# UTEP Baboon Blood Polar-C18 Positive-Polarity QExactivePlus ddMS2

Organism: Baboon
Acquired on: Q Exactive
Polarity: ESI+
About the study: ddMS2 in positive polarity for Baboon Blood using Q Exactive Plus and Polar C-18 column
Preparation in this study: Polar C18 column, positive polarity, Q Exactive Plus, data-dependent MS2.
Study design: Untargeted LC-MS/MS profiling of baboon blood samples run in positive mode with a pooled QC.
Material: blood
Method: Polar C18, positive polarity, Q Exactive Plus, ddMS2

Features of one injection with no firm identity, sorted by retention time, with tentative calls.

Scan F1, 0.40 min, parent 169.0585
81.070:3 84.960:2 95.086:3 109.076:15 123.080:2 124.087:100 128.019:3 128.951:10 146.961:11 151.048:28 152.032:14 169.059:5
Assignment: Composition C5H10N2NaO3+; not identified further. Much of the strong signal is not assigned to this ion.

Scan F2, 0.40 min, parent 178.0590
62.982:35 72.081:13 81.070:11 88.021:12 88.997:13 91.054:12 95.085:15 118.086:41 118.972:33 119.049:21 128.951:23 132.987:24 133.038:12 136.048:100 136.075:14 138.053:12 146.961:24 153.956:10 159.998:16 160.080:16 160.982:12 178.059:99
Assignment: Best ion formula, uncertain: C6H9N3NaO2+. This ion alone may not settle the call.

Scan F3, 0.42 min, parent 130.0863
84.044:13[C4H6NO+ (loss of C2H6O)] 84.081:100[C5H10N+ (loss of CH2O2)] 85.084:6 130.086:62[precursor]
Assignment: [M+H]+ of C6H11NO2; best candidate, uncertain: Pipecolic acid, O=C(O)C1CCCCN1. Confidence 0.69.
Candidates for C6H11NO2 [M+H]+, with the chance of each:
Pipecolic acid, O=C(O)C1CCCCN1 0.69
not listed 0.31

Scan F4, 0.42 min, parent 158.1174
55.055:3 55.935:2 57.034:2 62.982:6 69.070:3 70.065:4 72.081:100[C4H10N+ (loss of C4H6O2)] 90.977:11 95.086:4[C7H11+ (loss of CH5NO2)] 97.065:3 106.992:2 111.075:4 112.076:2 116.071:3 118.086:42[C5H12NO2+ (loss of C3H4)] 125.003:5 128.951:3 146.961:3 158.117:84[precursor]
Assignment: Best ion formula, uncertain: C8H16NO2+. Confidence 0.86.

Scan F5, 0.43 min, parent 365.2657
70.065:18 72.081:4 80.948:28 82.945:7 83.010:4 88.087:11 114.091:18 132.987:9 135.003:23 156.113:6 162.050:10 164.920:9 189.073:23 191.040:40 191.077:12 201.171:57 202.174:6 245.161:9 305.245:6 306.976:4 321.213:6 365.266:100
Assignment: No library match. Formula: undetermined. Fragments with one fitting formula: 156.113 C7H14N3O+, 114.091 C6H12NO+, 88.087 C3H10N3+, 72.081 C4H10N+, 70.065 C4H8N+. Commonly read as 70.065 (proline immonium), though other structures fit.

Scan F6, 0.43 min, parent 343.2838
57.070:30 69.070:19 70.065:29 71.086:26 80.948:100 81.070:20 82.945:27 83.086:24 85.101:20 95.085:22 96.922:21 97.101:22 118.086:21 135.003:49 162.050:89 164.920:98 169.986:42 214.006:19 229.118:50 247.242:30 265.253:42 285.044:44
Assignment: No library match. Formula: undetermined. Fragments with one fitting formula: 118.086 C5H12NO2+, 97.101 C7H13+, 95.085 C7H11+, 85.101 C6H13+, 83.086 C6H11+, 81.070 C6H9+, 71.086 C5H11+, 70.065 C4H8N+, 69.070 C5H9+, 57.070 C4H9+. Commonly read as 70.065 (proline immonium), though other structures fit.

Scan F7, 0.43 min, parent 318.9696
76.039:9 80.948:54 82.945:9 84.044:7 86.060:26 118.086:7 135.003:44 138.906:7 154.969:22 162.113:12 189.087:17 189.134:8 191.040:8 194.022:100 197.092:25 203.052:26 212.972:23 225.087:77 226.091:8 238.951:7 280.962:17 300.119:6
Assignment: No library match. Formula: undetermined. Fragments with one fitting formula: 118.086 C5H12NO2+, 86.060 C4H8NO+, 84.044 C4H6NO+, 76.039 C2H6NO2+.

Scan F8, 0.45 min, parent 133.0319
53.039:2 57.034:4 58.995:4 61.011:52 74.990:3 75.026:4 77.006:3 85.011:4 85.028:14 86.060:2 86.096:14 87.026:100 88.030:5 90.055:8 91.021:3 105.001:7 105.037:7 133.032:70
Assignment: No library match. Formula: undetermined. Neutral losses: CH2O2 to 87.026, CH4S to 85.028. Fragments with one fitting formula: 85.028 C4H5O2+.

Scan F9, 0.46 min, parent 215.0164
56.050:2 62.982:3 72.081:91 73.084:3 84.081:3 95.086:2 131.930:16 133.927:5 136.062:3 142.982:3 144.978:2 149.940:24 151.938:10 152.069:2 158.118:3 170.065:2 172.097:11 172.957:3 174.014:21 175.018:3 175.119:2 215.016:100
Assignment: Best ion formula, uncertain: C6H8NaO7+. The call may need more than this one scan.

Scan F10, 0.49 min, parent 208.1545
57.034:2[C3H5O+ (loss of C6H17NO3)] 59.049:4[C3H7O+ (loss of C6H15NO3)] 70.065:10[C4H8N+ (loss of C5H14O4)] 74.060:2[C3H8NO+ (loss of C6H14O3)] 80.948:2 84.960:15 88.076:6[C4H10NO+ (loss of C5H12O3)] 96.081:3[C6H10N+ (loss of C3H12O4)] 102.970:2 117.055:3 119.016:6 124.073:3 125.986:4 132.102:4[C6H14NO2+ (loss of C3H8O2)] 143.997:8 146.118:21[C7H16NO2+ (loss of C2H6O2)] 150.053:7 150.112:7[C6H16NO3+ (loss of C3H6O)] 162.055:2 184.969:2 191.037:3 208.154:100[precursor]
Assignment: Best ion formula, uncertain: C9H22NO4+. Confidence 0.82.

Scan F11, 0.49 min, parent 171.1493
55.055:3[C4H7+ (loss of C5H12N2O)] 58.065:54[C3H8N+ (loss of C6H11NO)] 59.069:2 69.070:2 72.044:3[C3H6NO+ (loss of C6H13N)] 72.081:2 82.065:2 89.071:5[C3H9N2O+ (loss of C6H10)] 96.081:8[C6H10N+ (loss of C3H9NO)] 109.076:6[C6H9N2+ (loss of C3H10O)] 113.107:4[C6H13N2+ (loss of C3H6O)] 114.091:4[C6H12NO+ (loss of C3H7N)] 124.087:35 125.090:2 128.023:2 128.951:6 130.966:4 146.961:3 148.977:9 153.138:4[C9H17N2+ (loss of H2O)] 154.123:11[C9H16NO+ (loss of NH3)] 171.149:100[precursor]
Assignment: Ion C9H19N2O+, likely [M+H]+ of C9H18N2O; structure open. Confidence 0.86.
Candidates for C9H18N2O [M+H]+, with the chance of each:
CC1(C)CC(=NO)CC(C)(C)N1 0.10
not listed 0.90

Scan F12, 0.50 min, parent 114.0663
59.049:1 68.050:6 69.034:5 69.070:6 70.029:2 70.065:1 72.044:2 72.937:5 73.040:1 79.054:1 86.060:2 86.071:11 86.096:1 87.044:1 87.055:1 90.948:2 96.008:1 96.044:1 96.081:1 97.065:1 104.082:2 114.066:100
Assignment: Ion C4H8N3O+, likely [M+H]+ of C4H7N3O; structure open.

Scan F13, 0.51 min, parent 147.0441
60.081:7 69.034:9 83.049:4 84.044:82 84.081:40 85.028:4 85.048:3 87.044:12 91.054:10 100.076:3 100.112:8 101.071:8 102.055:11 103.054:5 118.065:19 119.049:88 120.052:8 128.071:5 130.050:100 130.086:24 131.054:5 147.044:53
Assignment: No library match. Formula: undetermined. Neutral losses: CO to 119.049. Fragments with one fitting formula: 103.054 C8H7+, 91.054 C7H7+, 84.081 C5H10N+, 84.044 C4H6NO+, 69.034 C4H5O+. Commonly read as 84.081 (lysine or pipecolate immonium), 84.044 (glutamate or glutamine fragment), though other structures fit.

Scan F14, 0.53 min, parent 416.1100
85.028:12[C4H5O2+] 86.096:19[C5H12N+] 113.023:8[C5H5O3+] 125.015:11[C7H6Cl+] 131.034:5[C5H7O4+] 132.102:24[C6H14NO2+] 141.019:6[C6H5O4+] 159.029:7[C6H7O5+] 176.066:16 177.047:14[C11H10Cl+] 179.062:6[C11H12Cl+] 195.057:26[C11H12ClO+] 204.032:15 204.062:9 205.042:13[C12H10ClO+] 222.068:45[C12H13ClNO+ (loss of C6H10O7)] 223.052:6[C12H12ClO2+ (loss of C6H11NO6)] 240.079:100[C12H15ClNO2+ (loss of C6H8O6)] 241.082:10 284.020:12 317.115:5[C15H22ClO5+ (loss of C3HNO3)] 416.110:43[precursor]
Assignment: Ion C18H23ClNO8+, likely [M+H]+ of C18H22ClNO8; structure open. Confidence 0.76.
Candidates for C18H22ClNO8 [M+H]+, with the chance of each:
NC1(c2ccccc2Cl)CCCC(OC2OC(C(=O)O)C(O)C(O)C2O)C1=O (in silico) 0.13
not listed 0.87

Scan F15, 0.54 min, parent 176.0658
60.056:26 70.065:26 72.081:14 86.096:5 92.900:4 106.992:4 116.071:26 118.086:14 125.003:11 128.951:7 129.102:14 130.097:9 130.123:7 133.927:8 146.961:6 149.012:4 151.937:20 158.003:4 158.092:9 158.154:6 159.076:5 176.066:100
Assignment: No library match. Formula: undetermined.
